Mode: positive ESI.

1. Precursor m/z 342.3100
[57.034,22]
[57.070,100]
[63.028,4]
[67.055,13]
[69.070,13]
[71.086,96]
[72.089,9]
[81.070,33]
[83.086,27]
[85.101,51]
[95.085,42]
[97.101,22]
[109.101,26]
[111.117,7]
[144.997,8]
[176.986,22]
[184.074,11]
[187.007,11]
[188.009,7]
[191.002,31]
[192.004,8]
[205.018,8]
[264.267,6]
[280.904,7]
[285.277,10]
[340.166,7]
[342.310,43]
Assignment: Best ion formula, uncertain: C21H41O3+. The selected precursor is its M+1 isotope peak. RT = 8.3 min

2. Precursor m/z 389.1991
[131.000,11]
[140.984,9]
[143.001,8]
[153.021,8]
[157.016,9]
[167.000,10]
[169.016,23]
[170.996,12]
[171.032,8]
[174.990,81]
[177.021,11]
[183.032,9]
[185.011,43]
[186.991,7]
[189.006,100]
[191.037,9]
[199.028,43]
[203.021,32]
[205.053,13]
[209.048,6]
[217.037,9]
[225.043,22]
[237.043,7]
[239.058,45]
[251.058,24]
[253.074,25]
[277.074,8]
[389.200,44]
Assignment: Likely metal adduct ion. RT = 8.3 min

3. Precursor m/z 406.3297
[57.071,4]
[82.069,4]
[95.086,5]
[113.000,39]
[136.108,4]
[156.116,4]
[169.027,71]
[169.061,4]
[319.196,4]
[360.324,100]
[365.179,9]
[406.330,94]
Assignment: Best ion formula, uncertain: C23H45NNaO3+. This scan alone may not settle the call. RT = 8.3 min.
Annotated peaks: 95.086 C7H11+; 360.324 C22H43NNaO+; 406.330 C23H45NNaO3+ precursor

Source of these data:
Organism: Mus musculus
Acquired on: Q Exactive
Run details: extract: methanol-water (1:1); method: reverse phase C18, positive ESI, Q Exactive; material: duodenum
Title: ABX 3D Mouse Plates 1-16
Keywords: 3DMouse
MassIVE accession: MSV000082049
